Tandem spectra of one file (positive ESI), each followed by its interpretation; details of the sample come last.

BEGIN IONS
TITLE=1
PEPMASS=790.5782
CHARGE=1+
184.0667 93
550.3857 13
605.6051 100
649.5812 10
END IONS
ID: Best ion formula, uncertain: C46H81NO7P+. RT = 1160 s

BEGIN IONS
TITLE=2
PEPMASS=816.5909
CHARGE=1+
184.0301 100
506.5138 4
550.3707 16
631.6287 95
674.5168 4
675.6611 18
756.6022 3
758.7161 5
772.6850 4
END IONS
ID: Best ion formula, uncertain: C48H83NO7P+. This scan alone may not settle the call. RT = 1168 s

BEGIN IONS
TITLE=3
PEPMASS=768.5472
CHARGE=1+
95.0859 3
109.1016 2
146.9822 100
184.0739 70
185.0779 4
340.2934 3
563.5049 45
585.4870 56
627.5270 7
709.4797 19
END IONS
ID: Best ion formula, uncertain: C43H77NO8P+. The selected precursor is its M+2 isotope peak. RT = 1169 s

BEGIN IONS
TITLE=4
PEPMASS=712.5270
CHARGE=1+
95.0859 7 C7H11+
109.1016 5 C8H13+
120.9665 6
146.9824 100 C2H5NaO4P+
164.0090 10 C2H8NNaO4P+
279.2694 32 C19H35O+
367.3333 10
399.3602 5 C26H48NaO+
507.4791 28 C33H63O3+
529.4609 13 C33H62NaO3+
549.4896 7 C35H65O4+
571.4717 10
653.4543 84 C35H67NaO7P+ (loss of C3H9N)
712.5295 13 precursor
END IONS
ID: Probably PC O-30:1, C38H76NO7P, as [M+Na]+. RT = 1170 s

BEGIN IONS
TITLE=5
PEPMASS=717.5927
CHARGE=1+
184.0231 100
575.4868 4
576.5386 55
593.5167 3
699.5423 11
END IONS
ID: Best ion formula, uncertain: C40H82N2O6P+. This scan alone may not settle the call. RT = 1172 s

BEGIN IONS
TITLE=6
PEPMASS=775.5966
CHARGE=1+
146.9824 100
272.2975 2
474.2990 5 C24H45NO6P+
570.5497 43
592.5317 69 C37H70NO4+
716.5247 30 C39H75NO8P+ (loss of C3H9N)
775.5990 13 precursor
END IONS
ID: Best ion formula, uncertain: C42H84N2O8P+. Likely class: Glycerophospholipids. This scan alone may not settle the call. RT = 1174 s

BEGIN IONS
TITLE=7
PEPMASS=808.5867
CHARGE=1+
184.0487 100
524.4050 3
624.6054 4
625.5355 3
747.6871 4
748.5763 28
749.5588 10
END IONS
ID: Best ion formula, uncertain: C46H83NO8P+. This scan alone may not settle the call. RT = 1176 s

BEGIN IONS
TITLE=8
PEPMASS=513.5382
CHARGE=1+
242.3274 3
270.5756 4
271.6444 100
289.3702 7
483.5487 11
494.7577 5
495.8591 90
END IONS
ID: Reads as inorganic or metal-containing ion. This scan alone may not settle the call. RT = 1189 s

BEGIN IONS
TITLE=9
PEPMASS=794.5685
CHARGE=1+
125.0000 2
146.9821 95 C2H5NaO4P+
184.0737 100
185.0773 16
186.0780 3
251.2374 2
453.2383 3
467.2550 4
589.5203 42 C38H69O4+
611.5023 74
735.4951 24 C40H73NaO8P+ (loss of C3H9N)
END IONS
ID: Best ion formula, uncertain: C43H82NNaO8P+. Likely class: Glycerophospholipids. RT = 1193 s

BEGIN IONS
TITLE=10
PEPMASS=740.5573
146.9821 27 C2H5NaO4P+
535.5098 36 C35H67O3+
557.4917 15 C35H66NaO3+
681.4845 100 C37H71NaO7P+ (loss of C3H9N)
740.5580 26 precursor
END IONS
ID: A weak lead: PC O-32:1, C40H80NO7P, [M+Na]+. RT = 1196 s

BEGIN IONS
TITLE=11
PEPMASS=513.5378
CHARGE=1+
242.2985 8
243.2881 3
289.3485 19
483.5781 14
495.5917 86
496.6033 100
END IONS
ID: Reads as inorganic or metal-containing ion. RT = 1199 s

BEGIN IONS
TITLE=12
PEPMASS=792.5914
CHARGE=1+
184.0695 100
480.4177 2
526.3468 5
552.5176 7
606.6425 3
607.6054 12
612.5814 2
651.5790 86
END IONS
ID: Best ion formula, uncertain: C46H83NO7P+. This scan alone may not settle the call. RT = 1203 s

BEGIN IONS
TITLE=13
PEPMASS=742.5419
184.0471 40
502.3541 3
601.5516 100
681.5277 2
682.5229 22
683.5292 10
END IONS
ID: Best ion formula, uncertain: C41H77NO8P+. This scan alone may not settle the call. RT = 1205 s

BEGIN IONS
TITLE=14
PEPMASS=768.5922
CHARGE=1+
184.0738 100 C5H15NO4P+
585.5607 6 C40H73O2+
626.6643 6
627.6746 24
707.5887 2
708.5516 20
709.5206 30 C41H74O7P+ (loss of C3H9N)
END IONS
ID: Composition C44H83NO7P+; not identified further. Likely class: Glycerophospholipids. RT = 1207 s

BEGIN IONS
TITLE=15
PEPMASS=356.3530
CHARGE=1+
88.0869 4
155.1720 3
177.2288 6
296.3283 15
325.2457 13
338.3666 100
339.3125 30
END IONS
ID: Composition C22H46NO2+; not identified further. Some main peaks are unassigned, so the spectrum may be mixed. RT = 1209 s

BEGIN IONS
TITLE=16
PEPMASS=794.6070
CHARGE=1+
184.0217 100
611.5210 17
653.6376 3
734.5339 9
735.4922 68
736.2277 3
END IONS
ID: Best ion formula, uncertain: C46H85NO7P+. This scan alone may not settle the call. Some main peaks are unassigned, so the spectrum may be mixed. RT = 1212 s

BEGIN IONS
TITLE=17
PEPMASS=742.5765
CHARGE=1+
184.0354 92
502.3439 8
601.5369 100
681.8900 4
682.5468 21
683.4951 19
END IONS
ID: Best ion formula, uncertain: C42H81NO7P+. This scan alone may not settle the call. RT = 1214 s

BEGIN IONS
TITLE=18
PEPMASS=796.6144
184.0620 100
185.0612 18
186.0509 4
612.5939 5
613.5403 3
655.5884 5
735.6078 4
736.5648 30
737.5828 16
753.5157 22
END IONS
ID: Best ion formula, uncertain: C46H85NO7P+. The selected precursor is its M+2 isotope peak. RT = 1215 s

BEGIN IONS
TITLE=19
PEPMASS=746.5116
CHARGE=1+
95.0857 6 C7H11+
120.9664 38
145.9982 11 C2H6NNaO3P+
164.0088 64 C2H8NNaO4P+
184.0738 100
185.0774 10
279.2690 22 C19H35O+
417.2384 7 C19H39NaO6P+
463.2231 29 C23H37NaO6P+
583.5101 12 C39H67O3+
605.4921 58 C39H66NaO3+
623.5024 7
703.4691 76 C39H69NaO7P+ (loss of C2H5N)
746.5085 8 precursor
END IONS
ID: Best ion formula, uncertain: C41H74NNaO7P+. Likely class: Glycerophospholipids. RT = 1218 s

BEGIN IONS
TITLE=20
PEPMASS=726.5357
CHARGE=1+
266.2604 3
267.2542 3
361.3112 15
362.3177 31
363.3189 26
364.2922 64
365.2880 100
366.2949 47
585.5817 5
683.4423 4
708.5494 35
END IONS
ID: Best ion formula, uncertain: C41H75NO7P+. The selected precursor is its M+2 isotope peak. RT = 1219 s

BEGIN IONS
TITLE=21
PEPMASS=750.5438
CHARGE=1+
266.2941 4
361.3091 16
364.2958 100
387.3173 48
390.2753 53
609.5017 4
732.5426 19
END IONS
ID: Composition C43H77NO7P+; not identified further. This scan alone may not settle the call. RT = 1223 s

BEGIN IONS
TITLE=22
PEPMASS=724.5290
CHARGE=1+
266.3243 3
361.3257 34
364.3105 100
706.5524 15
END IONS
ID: A weak lead: PE 36:3, C41H76NO8P, [M+H-H2O]+. RT = 1224 s

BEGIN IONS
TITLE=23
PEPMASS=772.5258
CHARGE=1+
95.0857 4
120.9664 25
121.1014 3
145.9982 5 C2H6NNaO3P+
164.0088 26 C2H8NNaO4P+
184.0738 100
185.0773 3
279.2689 9 C19H35O+
463.2233 3
489.2388 10 C25H39NaO6P+
609.5259 5 C41H69O3+
631.5078 17 C41H68NaO3+
649.5183 3
729.4847 16 C41H71NaO7P+ (loss of C2H5N)
END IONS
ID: Best ion formula, uncertain: C43H76NNaO7P+. Likely class: Glycerophospholipids. RT = 1226 s

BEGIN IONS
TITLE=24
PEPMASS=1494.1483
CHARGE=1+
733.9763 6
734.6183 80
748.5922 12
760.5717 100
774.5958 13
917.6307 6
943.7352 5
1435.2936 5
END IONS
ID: Best ion formula, uncertain: C80H164N2NaO16P2+. This ion alone may not settle the call. Some main peaks are unassigned, so the spectrum may be mixed. RT = 1228 s

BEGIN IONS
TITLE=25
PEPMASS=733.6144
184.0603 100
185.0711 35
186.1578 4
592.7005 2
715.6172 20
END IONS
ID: Best ion formula, uncertain: C41H84N2O6P+. The selected precursor is its M+2 isotope peak. RT = 1233 s

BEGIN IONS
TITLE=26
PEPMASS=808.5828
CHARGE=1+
146.9821 100 C2H5NaO4P+
184.0738 4
265.2534 5 C18H33O+
467.2544 7 C23H41NaO6P+
504.3454 2
603.5361 46 C39H71O4+
625.5181 75
749.5108 24 C41H75NaO8P+ (loss of C3H9N)
808.5839 9 precursor
END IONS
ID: Composition C44H84NNaO8P+; not identified further. Likely class: Glycerophospholipids. RT = 1244 s

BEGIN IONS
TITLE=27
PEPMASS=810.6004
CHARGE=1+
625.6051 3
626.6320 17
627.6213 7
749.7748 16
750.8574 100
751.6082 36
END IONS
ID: Best ion formula, uncertain: C46H85NO8P+. This scan alone may not settle the call. Some main peaks are unassigned, so the spectrum may be mixed. RT = 1248 s

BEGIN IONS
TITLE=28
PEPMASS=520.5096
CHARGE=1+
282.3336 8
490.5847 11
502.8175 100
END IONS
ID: Composition C34H66NO2+; not identified further. This scan alone may not settle the call. Some main peaks are unassigned, so the spectrum may be mixed. RT = 1256 s

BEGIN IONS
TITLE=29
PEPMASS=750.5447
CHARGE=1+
184.0739 100 C5H15NO4P+
185.0775 26
186.0783 10
294.3163 3
359.2592 12 C23H35O3+
392.2936 3
END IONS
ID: Best ion formula, uncertain: C43H77NO7P+. Likely class: Glycerophospholipids. RT = 1258 s

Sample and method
Organism: Homo sapiens
Instrument: LTQ Orbitrap Velos
Treatment: viral protein ORF3a plasmid
Material: cells
Strain: HEK293T
Time: 48 h
Project: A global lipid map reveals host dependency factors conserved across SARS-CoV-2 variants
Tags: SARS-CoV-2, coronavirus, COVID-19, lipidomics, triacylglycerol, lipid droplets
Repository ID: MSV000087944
